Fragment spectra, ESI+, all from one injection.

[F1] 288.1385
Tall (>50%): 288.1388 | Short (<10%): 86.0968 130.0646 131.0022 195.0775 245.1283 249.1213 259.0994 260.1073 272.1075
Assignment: Precursor loses C2H4 to 260.1073. By mass alone: 130.0646 C9H8N+, 86.0968 C5H12N+. Often a marker: 130.0646 (indole methylene), 86.0968 (leucine or isoleucine immonium); isomers are possible. Retention 11.0 min.

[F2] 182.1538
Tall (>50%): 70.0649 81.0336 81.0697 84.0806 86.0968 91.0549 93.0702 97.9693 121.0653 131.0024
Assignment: Tentative composition C11H20NO+. Confidence 0.80. Retention 11.8 min.
Peaks:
m/z 93.0702 C7H9+
m/z 91.0549 C7H7+
m/z 86.0968 C5H12N+
m/z 84.0806 C5H10N+
m/z 81.0697 C6H9+
m/z 81.0336 C5H5O+
m/z 70.0649 C4H8N+

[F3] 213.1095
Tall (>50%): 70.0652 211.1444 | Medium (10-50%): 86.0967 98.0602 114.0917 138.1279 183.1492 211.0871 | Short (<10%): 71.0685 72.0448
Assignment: By mass alone: 70.0652 C4H8N+. Often a marker: 70.0652 (proline immonium); isomers are possible. Retention 11.5 min.

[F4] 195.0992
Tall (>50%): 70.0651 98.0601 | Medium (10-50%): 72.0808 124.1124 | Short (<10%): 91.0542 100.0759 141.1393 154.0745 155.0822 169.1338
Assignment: By mass alone: 100.0759 C5H10NO+, 72.0808 C4H10N+, 70.0651 C4H8N+. Often a marker: 70.0651 (proline immonium); isomers are possible. Retention 11.2 min.

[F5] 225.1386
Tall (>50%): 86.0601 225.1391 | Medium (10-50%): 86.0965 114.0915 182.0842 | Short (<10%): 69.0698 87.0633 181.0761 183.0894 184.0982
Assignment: Tentative composition C15H17N2+. This spectrum alone may not be enough to confirm it. Retention 11.1 min.

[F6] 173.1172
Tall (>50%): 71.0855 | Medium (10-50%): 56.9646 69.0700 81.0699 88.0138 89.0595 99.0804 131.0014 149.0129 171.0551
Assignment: By mass alone: 89.0595 C4H9O2+, 81.0699 C6H9+, 71.0855 C5H11+, 69.0700 C5H9+. Often a marker: 89.0595 (polyethylene glycol unit); isomers are possible. Retention 11.0 min.

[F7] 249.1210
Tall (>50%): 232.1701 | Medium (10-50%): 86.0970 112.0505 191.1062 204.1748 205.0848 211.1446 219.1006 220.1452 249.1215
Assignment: By mass alone: 112.0505 C4H6N3O+, 86.0970 C5H12N+. Often a marker: 86.0970 (leucine or isoleucine immonium); isomers are possible. Retention 11.0 min.

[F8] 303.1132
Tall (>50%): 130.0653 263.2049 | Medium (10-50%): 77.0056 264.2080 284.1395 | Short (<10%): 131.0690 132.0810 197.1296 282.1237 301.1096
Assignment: By mass alone: 132.0810 C9H10N+, 130.0653 C9H8N+. Often a marker: 130.0653 (indole methylene); isomers are possible. Retention 10.3 min.

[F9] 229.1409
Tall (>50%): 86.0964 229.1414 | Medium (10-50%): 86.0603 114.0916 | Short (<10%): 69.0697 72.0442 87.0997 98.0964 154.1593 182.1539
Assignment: By mass alone: 98.0964 C6H12N+, 86.0964 C5H12N+. Often a marker: 86.0964 (leucine or isoleucine immonium); isomers are possible. Retention 10.9 min.

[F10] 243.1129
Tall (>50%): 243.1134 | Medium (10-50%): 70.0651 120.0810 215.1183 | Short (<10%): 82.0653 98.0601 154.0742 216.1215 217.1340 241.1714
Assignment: Ion C14H15N2O2+, likely [M+H]+ of C14H14N2O2; structure open. Confidence 0.71. Retention 11.3 min.
Ranked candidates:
cyclo(tyrosyl-prolyl), O=C1NC(Cc2ccc(O)cc2)C(=O)N2CCCC12 as [M+H-H2O]+ (14%)
O=C1NC(=Cc2ccccc2)C(=O)N2CCCC12 as [M+H]+ (10%)
cyclo(-L-Phe-D-6-Hyp), O=C1C(Cc2ccccc2)N=C(O)C2(O)CCCN12 as [M+H-H2O]+ (3%)
not listed (73%)
Peaks:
m/z 243.1134 C14H15N2O2+ precursor
m/z 215.1183 C13H15N2O+
m/z 154.0742 C7H10N2O2+•
m/z 120.0810 C8H10N+
m/z 98.0601 C5H8NO+
m/z 82.0653 C5H8N+
m/z 70.0651 C4H8N+

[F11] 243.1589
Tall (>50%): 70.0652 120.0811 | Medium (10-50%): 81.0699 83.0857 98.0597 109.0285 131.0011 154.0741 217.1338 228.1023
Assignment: By mass alone: 120.0811 C8H10N+, 83.0857 C6H11+, 81.0699 C6H9+, 70.0652 C4H8N+. Often a marker: 120.0811 (phenylalanine immonium), 70.0652 (proline immonium); isomers are possible. Retention 11.7 min.

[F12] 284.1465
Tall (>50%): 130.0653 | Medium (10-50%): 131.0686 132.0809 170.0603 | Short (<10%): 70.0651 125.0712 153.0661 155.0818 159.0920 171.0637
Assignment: Tentative formulas, best first: C18H22NS+ 0.25. By mass alone: 159.0920 C10H11N2+, 132.0809 C9H10N+, 130.0653 C9H8N+, 125.0712 C6H9N2O+, 70.0651 C4H8N+. Often a marker: 130.0653 (indole methylene); isomers are possible. Retention 10.1 min.

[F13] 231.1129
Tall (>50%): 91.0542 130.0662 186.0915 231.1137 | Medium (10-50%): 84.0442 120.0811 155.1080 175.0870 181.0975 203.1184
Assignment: Tentative composition C13H15N2O2+. Confidence 0.80. Retention 10.5 min.
Ranked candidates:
O=C1NC2CCC(=O)N2C1Cc1ccccc1 as [M+H]+ (11%)
3-benzyl-6-(2-hydroxyethyl)piperazine-2,5-dione, O=C1NC(Cc2ccccc2)C(=O)NC1CCO as [M+H-H2O]+ (4%)
not listed (85%)
Peaks:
m/z 231.1137 C13H15N2O2+ precursor
m/z 203.1184 C12H15N2O+
m/z 186.0915 C12H12NO+
m/z 181.0975 C9H13N2O2+
m/z 175.0870 C10H11N2O+
m/z 130.0662 C9H8N+
m/z 120.0811 C8H10N+
m/z 91.0542 C7H7+
m/z 84.0442 C4H6NO+

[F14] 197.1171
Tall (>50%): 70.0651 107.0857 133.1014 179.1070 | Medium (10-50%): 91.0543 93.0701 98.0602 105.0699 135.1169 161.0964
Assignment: Precursor loses H2O to 179.1070, 2 H2O to 161.0964, CH2O2 + H2O to 133.1014. By mass alone: 135.1169 C10H15+, 133.1014 C10H13+, 107.0857 C8H11+, 105.0699 C8H9+, 93.0701 C7H9+, 91.0543 C7H7+. Often a marker: 91.0543 (benzyl or tropylium); isomers are possible. Retention 10.7 min.

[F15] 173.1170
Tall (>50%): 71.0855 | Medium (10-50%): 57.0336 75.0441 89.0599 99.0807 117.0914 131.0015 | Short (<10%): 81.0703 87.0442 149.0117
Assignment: Ion C9H17O3+, likely [M+H]+ of C9H16O3; structure open. Confidence 0.76. Retention 11.5 min.
Ranked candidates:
oxiran-2-ylmethyl hexanoate, CCCCCC(=O)OCC1CO1 as [M+H]+ (8%)
[(2R)-2,3-dihydroxypropyl] hexanoate, CCCCCC(=O)OCC(O)CO as [M+H-H2O]+ (4%)
not listed (88%)
Peaks:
m/z 117.0914 C6H13O2+
m/z 99.0807 C6H11O+
m/z 89.0599 C4H9O2+
m/z 87.0442 C4H7O2+
m/z 81.0703 C6H9+
m/z 75.0441 C3H7O2+
m/z 71.0855 C5H11+
m/z 57.0336 C3H5O+

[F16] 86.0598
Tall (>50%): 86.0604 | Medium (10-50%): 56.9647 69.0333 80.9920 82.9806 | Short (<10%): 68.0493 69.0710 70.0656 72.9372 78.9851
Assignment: The ion is C4H8NO+. Retention 11.1 min.

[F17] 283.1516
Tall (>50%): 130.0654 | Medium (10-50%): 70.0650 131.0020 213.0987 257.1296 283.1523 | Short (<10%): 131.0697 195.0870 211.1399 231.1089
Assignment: By mass alone: 130.0654 C9H8N+, 70.0650 C4H8N+. Often a marker: 130.0654 (indole methylene); isomers are possible. Retention 11.2 min.

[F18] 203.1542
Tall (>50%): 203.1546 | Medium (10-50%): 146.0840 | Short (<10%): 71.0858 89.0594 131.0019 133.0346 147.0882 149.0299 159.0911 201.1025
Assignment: Tentative composition C13H19N2+. Confidence 0.85. Retention 11.0 min.
Peaks:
m/z 203.1546 C13H19N2+ precursor
m/z 159.0911 C10H11N2+
m/z 146.0840 C9H10N2+•
m/z 71.0858 C5H11+

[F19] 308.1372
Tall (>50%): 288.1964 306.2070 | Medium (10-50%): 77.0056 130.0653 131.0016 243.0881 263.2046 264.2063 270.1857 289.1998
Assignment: By mass alone: 130.0653 C9H8N+. Often a marker: 130.0653 (indole methylene); isomers are possible. Retention 10.6 min.

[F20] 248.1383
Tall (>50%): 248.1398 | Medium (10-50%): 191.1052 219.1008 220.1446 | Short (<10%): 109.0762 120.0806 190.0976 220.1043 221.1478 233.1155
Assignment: Tentative formulas, best first: C13H18N3O2+ 0.16. Precursor loses CO to 220.1446. By mass alone: 120.0806 C8H10N+, 109.0762 C6H9N2+. Retention 11.2 min.

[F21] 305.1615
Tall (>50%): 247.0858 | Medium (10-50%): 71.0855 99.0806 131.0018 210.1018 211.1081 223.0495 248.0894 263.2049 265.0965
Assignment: By mass alone: 99.0806 C6H11O+, 71.0855 C5H11+. Retention 11.5 min.

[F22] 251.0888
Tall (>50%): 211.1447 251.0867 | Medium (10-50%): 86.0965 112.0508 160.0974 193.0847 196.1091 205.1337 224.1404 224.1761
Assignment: By mass alone: 112.0508 C4H6N3O+, 86.0965 C5H12N+. Often a marker: 86.0965 (leucine or isoleucine immonium); isomers are possible. Retention 11.7 min.

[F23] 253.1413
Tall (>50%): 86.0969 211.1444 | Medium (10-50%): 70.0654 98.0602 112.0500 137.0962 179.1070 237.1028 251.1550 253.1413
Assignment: By mass alone: 112.0500 C4H6N3O+, 86.0969 C5H12N+, 70.0654 C4H8N+. Often a marker: 86.0969 (leucine or isoleucine immonium), 70.0654 (proline immonium); isomers are possible. Retention 11.2 min.

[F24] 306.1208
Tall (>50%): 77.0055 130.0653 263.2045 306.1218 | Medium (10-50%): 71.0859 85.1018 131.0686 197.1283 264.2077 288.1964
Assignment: The ion is C16H17N3NaO2+. A better scan would help confirm this. Retention 10.2 min.

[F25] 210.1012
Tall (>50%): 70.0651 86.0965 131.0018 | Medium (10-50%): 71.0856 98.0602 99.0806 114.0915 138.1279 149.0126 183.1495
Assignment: By mass alone: 114.0915 C6H12NO+, 99.0806 C6H11O+, 86.0965 C5H12N+, 71.0856 C5H11+, 70.0651 C4H8N+. Often a marker: 86.0965 (leucine or isoleucine immonium), 70.0651 (proline immonium); isomers are possible. Retention 11.5 min.

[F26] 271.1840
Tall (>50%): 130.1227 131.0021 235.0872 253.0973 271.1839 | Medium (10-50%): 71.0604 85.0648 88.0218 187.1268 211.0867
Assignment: By mass alone: 71.0604 C3H7N2+. Retention 11.3 min.

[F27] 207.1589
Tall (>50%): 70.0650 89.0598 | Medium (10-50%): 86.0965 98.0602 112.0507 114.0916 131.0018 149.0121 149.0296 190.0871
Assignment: By mass alone: 89.0598 C4H9O2+, 86.0965 C5H12N+, 70.0650 C4H8N+. Often a marker: 89.0598 (polyethylene glycol unit), 86.0965 (leucine or isoleucine immonium), 70.0650 (proline immonium); isomers are possible. Retention 10.9 min.

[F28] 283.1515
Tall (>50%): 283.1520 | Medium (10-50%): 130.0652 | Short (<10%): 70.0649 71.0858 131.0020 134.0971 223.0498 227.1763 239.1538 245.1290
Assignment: By mass alone: 130.0652 C9H8N+, 71.0858 C5H11+, 70.0649 C4H8N+. Often a marker: 130.0652 (indole methylene), 70.0649 (proline immonium); isomers are possible. Retention 11.6 min.

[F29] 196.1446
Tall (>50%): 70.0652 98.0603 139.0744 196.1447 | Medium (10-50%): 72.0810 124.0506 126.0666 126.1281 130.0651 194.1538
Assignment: Ion C10H18N3O+, likely [M+H]+ of C10H17N3O; structure open. Confidence 0.77. Retention 10.3 min.
Peaks:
m/z 196.1447 C10H18N3O+ precursor
m/z 139.0744 C6H9N3O+•
m/z 126.1281 C8H16N+
m/z 126.0666 C5H8N3O+
m/z 124.0506 C5H6N3O+
m/z 98.0603 C5H8NO+
m/z 72.0810 C4H10N+
m/z 70.0652 C4H8N+

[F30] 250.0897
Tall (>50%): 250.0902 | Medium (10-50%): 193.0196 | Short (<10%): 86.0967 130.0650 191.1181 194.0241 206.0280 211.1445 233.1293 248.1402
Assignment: By mass alone: 130.0650 C9H8N+, 86.0967 C5H12N+. Retention 10.6 min.

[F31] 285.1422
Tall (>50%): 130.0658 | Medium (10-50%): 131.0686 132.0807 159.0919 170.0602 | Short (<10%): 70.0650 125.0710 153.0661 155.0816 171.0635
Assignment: [M+H]+ of C16H17N3O2: cyclo(L-Trp-L-Pro), O=C1NC(Cc2c[nH]c3ccccc23)C(=O)N2CCCC12, or an isomer much like it. What was isolated is the M+1 isotope of that ion. Confidence 0.91. Retention 10.2 min.

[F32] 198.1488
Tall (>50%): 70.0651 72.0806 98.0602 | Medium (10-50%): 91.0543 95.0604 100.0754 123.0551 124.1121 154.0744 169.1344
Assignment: Ion C11H20NO2+, likely [M+H]+ of C11H19NO2; structure open. Confidence 0.73. Retention 11.1 min.
Peaks:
m/z 124.1121 C8H14N+
m/z 100.0754 C5H10NO+
m/z 98.0602 C5H8NO+
m/z 91.0543 C7H7+
m/z 72.0806 C4H10N+
m/z 70.0651 C4H8N+

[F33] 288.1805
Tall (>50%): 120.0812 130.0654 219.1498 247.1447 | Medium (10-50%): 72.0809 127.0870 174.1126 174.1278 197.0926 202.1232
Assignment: Tentative composition C14H26NO5+. This spectrum alone may not be enough to confirm it. Confidence 0.70. Retention 10.8 min.
Peaks:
m/z 202.1232 C13H16NO+
m/z 174.1278 C12H16N+
m/z 174.1126 C8H16NO3+

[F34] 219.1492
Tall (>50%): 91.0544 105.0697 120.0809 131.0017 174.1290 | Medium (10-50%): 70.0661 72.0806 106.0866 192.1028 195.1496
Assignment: Ion C13H19N2O+, likely [M+H]+ of C13H18N2O; structure open. A better scan would help confirm this. Confidence 0.74. Retention 10.7 min.
Peaks:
m/z 174.1290 C12H16N+
m/z 120.0809 C8H10N+
m/z 105.0697 C8H9+
m/z 91.0544 C7H7+
m/z 72.0806 C4H10N+
m/z 70.0661 C4H8N+

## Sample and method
Mass spectrometer: maXis
Preparation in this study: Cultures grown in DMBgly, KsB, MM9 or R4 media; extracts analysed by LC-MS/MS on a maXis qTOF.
This injection: medium: KsB; run type: medium control
Data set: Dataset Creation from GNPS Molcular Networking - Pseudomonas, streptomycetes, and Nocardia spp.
